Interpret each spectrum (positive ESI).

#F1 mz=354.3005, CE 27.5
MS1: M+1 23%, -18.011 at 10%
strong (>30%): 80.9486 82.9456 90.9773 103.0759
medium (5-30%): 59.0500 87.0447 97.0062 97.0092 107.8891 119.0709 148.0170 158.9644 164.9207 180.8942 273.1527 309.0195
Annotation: Tentative composition C21H40NO3+. This scan alone may not settle the call. Some main peaks are unassigned, so the spectrum may be mixed. Retention 167 s.

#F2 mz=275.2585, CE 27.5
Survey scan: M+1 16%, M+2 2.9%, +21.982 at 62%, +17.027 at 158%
strong (>30%): 57.0707 [C4H9+] 71.0864 [C5H11+] 80.9485 85.1019 [C6H13+] 89.0604 107.0708 [C4H11O3+] 140.0707
medium (5-30%): 50.9640 61.0826 67.0232 69.0706 [C5H9+] 85.0635 87.0812 [C5H11O+] 90.9773 95.0858 [C7H11+] 97.0055 97.0084 133.1777 169.0808 186.0764 243.9244 261.8918
Annotation: [M+H]+ of C16H34O3; a weak lead is 2-(2-dodecoxyethoxy)ethanol, CCCCCCCCCCCCOCCOCCO or something close to it. Class: Organooxygen compounds. Confidence 0.61. Retention 164 s.
Chance of each structure for C16H34O3 [M+H]+: 2-(2-dodecoxyethoxy)ethanol, CCCCCCCCCCCCOCCOCCO (0.61); none of these (0.39)

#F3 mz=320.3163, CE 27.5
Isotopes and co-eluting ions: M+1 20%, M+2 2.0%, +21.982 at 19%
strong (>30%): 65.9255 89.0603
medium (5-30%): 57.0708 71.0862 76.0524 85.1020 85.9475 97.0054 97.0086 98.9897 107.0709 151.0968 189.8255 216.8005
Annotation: Tentative composition C18H42NO3+. Some main peaks are unassigned, so the spectrum may be mixed. Retention 160 s.

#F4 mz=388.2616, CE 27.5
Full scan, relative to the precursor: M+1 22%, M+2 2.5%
strong (>30%): 287.1411 [C14H24O4P+] 343.2040 [C18H32O4P+ (loss of C2H7N)]
medium (5-30%): 97.0073 203.0472 [C8H12O4P+] 231.0787 [C10H16O4P+] 259.1098 [C12H20O4P+]
weak (<5%): 57.0707 65.0382 66.8883 77.9274 80.0135 89.0603 90.9773 106.1136 133.0862 136.8465 164.9207 175.0157 178.2295 291.1361 295.8987 319.1679 347.1987
Annotation: C20H39NO4P+; most likely C20H35O4P as [M+NH4]+. No structure assigned. Confidence 0.88. Retention 163 s.

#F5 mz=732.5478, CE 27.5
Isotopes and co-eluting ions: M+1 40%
strong (>30%): 71.0863 [C5H11+] 89.0603 [C4H9O2+] 133.0862 [C6H13O3+]
medium (5-30%): 57.0707 [C4H9+] 73.0657 [C4H9O+] 85.1018 [C6H13+] 87.0450 [C4H7O2+] 87.0813 [C5H11O+] 91.0760 [C4H11O2+] 97.0084 99.1176 [C7H15+] 107.0712 [C4H11O3+] 117.0917 [C6H13O2+] 149.1173 [C7H17O3+] 177.1121 [C8H17O4+]
weak (<5%): 58.0654 61.0657 [C3H9O+] 69.0708 97.1018 [C7H13+] 111.1176 [C8H15+] 113.1332 [C8H17+] 118.0952 131.0713 169.1961 171.0831 216.9240 298.0234 301.0542 325.7379 348.8930 356.0488 517.9601 700.4775 729.5388
Annotation: [M+NH4]+ of C36H74O13; a weak lead is CCCCCCCCCCCCOCCOCCOCCOCCOCCOCCOCCOCCOCCOCCOCCOCCO or something close to it. Class: Organooxygen compounds. Confidence 0.53. Retention 160 s.
Chance of each structure for C36H74O13 [M+NH4]+: CCCCCCCCCCCCOCCOCCOCCOCCOCCOCCOCCOCCOCCOCCOCCOCCO (0.53); none of these (0.47)

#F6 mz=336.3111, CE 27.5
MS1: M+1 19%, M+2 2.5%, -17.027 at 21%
strong (>30%): 89.0604 151.0968 [C6H15O4+]
medium (5-30%): 57.0708 [C4H9+] 71.0864 [C5H11+] 80.9486 85.1019 [C6H13+] 107.0707 [C4H11O3+] 133.0861 149.1176 [C7H17O3+]
weak (<5%): 59.0499 65.0021 69.0707 73.0291 82.9457 83.0468 83.0862 87.0810 90.9773 97.0087 97.1019 99.1174 116.0432 121.1229 212.0660 287.3238 299.7318 313.7448
Annotation: Likely Triethylene Glycol Monododecyl Ether, CCCCCCCCCCCCOCCOCCOCCO or a close isomer (C18H38O4, [M+NH4]+). Class: Organooxygen compounds. Confidence 0.76. Retention 162 s.
Chance of each structure for C18H38O4 [M+NH4]+: Triethylene Glycol Monododecyl Ether, CCCCCCCCCCCCOCCOCCOCCO (0.76); 2-[2-(2-dodecan-2-yloxyethoxy)ethoxy]ethanol, CCCCCCCCCCC(C)OCCOCCOCCO (0.05); 2-[2-(2-dodecan-3-yloxyethoxy)ethoxy]ethanol, CCCCCCCCCC(CC)OCCOCCOCCO (0.04); none of these (0.15)

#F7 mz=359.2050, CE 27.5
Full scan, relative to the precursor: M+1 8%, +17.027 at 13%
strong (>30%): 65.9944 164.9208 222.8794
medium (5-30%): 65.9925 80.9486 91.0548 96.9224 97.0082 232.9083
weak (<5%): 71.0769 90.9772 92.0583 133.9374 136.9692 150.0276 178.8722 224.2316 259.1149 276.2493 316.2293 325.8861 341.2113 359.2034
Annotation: Tentative composition C21H28NO4+. What was isolated is the M+1 isotope of that ion. Retention 164 s.

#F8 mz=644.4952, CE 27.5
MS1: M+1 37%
strong (>30%): 65.8917 89.0604 [C4H9O2+] 133.0862 [C6H13O3+]
medium (5-30%): 57.0708 [C4H9+] 71.0863 [C5H11+] 73.0656 [C4H9O+] 85.1019 [C6H13+] 87.0447 [C4H7O2+] 97.0088 107.0707 [C4H11O3+] 117.0913 [C6H13O2+] 131.0705 [C6H11O3+] 149.1176 [C7H17O3+] 177.1123 [C8H17O4+] 226.9521
weak (<5%): 59.0500 69.0707 73.1000 87.0811 [C5H11O+] 90.9773 97.0056 99.1174 [C7H15+] 109.0035 121.1228 127.1483 143.0633 158.9644 169.1953 221.1390 241.2760 256.2352 257.2481 294.7700 296.1058 353.3858 378.2300
Annotation: [M+NH4]+ of C32H66O11; a weak lead is CCCCCCCCCCCCOCCOCCOCCOCCOCCOCCOCCOCCOCCOCCO or something close to it. Class: Organooxygen compounds. Confidence 0.51. Retention 165 s.
Chance of each structure for C32H66O11 [M+NH4]+: CCCCCCCCCCCCOCCOCCOCCOCCOCCOCCOCCOCCOCCOCCO (0.51); none of these (0.49)

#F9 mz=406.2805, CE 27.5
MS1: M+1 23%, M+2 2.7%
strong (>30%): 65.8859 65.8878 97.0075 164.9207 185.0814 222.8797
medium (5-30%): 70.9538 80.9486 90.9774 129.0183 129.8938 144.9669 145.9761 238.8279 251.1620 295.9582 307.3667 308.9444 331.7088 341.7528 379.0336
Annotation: Tentative composition C20H40NO7+. This spectrum alone may not be enough to confirm it. Some main peaks are unassigned, so the spectrum may be mixed. Retention 166 s.

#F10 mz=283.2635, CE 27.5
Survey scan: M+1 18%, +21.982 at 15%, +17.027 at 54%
strong (>30%): 81.0706 [C6H9+] 95.0860 [C7H11+] 164.9208 283.2634 [C18H35O2+ (precursor)]
medium (5-30%): 55.0549 [C4H7+] 57.0708 [C4H9+] 67.0550 [C5H7+] 69.0707 [C5H9+] 71.0499 [C4H7O+] 71.0863 [C5H11+] 80.9486 83.0862 [C6H11+] 85.0654 [C5H9O+] 86.9744 89.0603 97.0081 97.1018 [C7H13+] 107.0862 [C8H11+] 109.1017 [C8H13+] 111.0809 [C7H11O+] 121.1016 [C9H13+] 123.1172 [C9H15+] 133.0863 135.1171 [C10H15+] 149.1176 149.1331 [C11H17+] 166.9166 171.0241 177.1641 189.1140 191.2016 222.8793 224.8763 232.7492 247.2422 [C18H31+ (loss of 2 H2O)] 265.1793
Annotation: C18H35O2+; most likely C18H34O2 as [M+H]+. No structure assigned. Confidence 0.90. Retention 162 s.

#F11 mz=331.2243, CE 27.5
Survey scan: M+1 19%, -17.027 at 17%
strong (>30%): 98.9847 331.2247 [C19H32NaO3+ (precursor)]
medium (5-30%): 80.9487 97.0066 116.9954 127.1469 159.0420 [C8H8NaO2+] 176.9892 316.1589 322.9417
weak (<5%): 109.0348 125.8371 164.9212 285.2219
Annotation: C19H32NaO3+; most likely C19H32O3 as [M+Na]+. No structure assigned. Another ion of the same compound would help confirm this. Confidence 0.87. Retention 167 s.

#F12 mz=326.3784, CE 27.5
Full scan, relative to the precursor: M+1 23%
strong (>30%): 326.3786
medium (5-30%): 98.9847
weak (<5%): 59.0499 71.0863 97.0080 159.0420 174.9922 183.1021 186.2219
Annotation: Tentative composition C22H48N+. This spectrum alone may not be enough to confirm it. Retention 160 s.

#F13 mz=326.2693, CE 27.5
strong (>30%): 71.0863 [C5H11+] 89.0603 97.0078 98.9847 121.0652 [C8H9O+] 159.0419 164.9208 183.1020 [C10H15O3+]
medium (5-30%): 57.0707 [C4H9+] 59.0500 [C3H7O+] 75.9041 80.9485 85.1017 [C6H13+] 95.0498 [C6H7O+] 117.0915 [C6H13O2+] 158.1101 165.0913 [C10H13O2+] 174.9925 212.9134 285.0385
Annotation: C19H36NO3+; most likely C19H32O3 as [M+NH4]+. No structure assigned. Confidence 0.95. The spectrum may be mixed. Retention 167 s.
Chance of each structure for C19H32O3 [M+NH4]+: 2-[2-[4-(2-methyloctan-2-yl)phenoxy]ethoxy]ethanol, CCCCCCC(C)(C)c1ccc(OCCOCCO)cc1 (0.15); 2-[2-(4-nonylphenoxy)ethoxy]ethanol, CCCCCCCCCc1ccc(OCCOCCO)cc1 (0.07); 2-[2-(4-nonan-2-ylphenoxy)ethoxy]ethanol, CCCCCCCC(C)c1ccc(OCCOCCO)cc1 (0.03); none of these (0.75)

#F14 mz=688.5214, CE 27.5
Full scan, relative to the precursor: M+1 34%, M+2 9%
strong (>30%): 89.0604 [C4H9O2+] 133.0862 [C6H13O3+]
medium (5-30%): 57.0708 [C4H9+] 66.0191 66.0210 71.0863 [C5H11+] 73.0656 [C4H9O+] 85.1019 [C6H13+] 87.0448 [C4H7O2+] 97.0060 107.0708 [C4H11O3+] 117.0914 [C6H13O2+] 149.1176 [C7H17O3+] 177.1124 [C8H17O4+]
weak (<5%): 64.0792 69.0708 [C5H9+] 83.0864 87.0812 94.0869 97.0094 97.1019 99.1174 111.1176 130.0867 166.8418 257.2483 286.7533 288.9225 290.8669 298.3199 300.8955 370.3041 541.8660 545.5396 589.6823 646.8821
Annotation: [M+NH4]+ of C34H70O12; a weak lead is CCCCCCCCCCCCOCCOCCOCCOCCOCCOCCOCCOCCOCCOCCOCCO or something close to it. Class: Organooxygen compounds. Confidence 0.55. Retention 163 s.
Chance of each structure for C34H70O12 [M+NH4]+: CCCCCCCCCCCCOCCOCCOCCOCCOCCOCCOCCOCCOCCOCCOCCO (0.55); none of these (0.45)

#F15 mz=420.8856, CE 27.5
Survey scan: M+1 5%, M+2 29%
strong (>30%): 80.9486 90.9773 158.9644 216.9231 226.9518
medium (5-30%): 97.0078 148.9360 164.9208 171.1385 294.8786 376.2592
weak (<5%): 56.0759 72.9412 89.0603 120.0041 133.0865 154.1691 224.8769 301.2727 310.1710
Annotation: Likely inorganic or metal-containing ion. Confidence 0.80. Retention 164 s.

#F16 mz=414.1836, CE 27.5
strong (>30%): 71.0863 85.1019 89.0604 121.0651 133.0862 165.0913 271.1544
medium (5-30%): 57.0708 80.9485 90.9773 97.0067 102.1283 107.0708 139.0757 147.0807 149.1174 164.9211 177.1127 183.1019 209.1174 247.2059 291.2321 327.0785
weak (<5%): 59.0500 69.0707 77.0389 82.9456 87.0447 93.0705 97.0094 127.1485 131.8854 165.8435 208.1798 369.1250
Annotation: Low-mass fragments fit 149.1174 C7H17O3+, 139.0757 C8H11O2+, 133.0862 C6H13O3+, 121.0651 C8H9O+, 107.0708 C4H11O3+, 102.1283 C6H16N+, 89.0604 C4H9O2+, 85.1019 C6H13+. The spectrum may be mixed. Retention 160 s.

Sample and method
Species: Homo sapiens
Acquired on: Thermo Q Exactive Orbitrap
This injection: strain: TERT-hWA; method: ACN phase; reversed phase C18; positive mode; extract: ACN phase; material: Adipocyte spheroids; time: day 12; treatment: adipogenic differentiation cocktail
Title: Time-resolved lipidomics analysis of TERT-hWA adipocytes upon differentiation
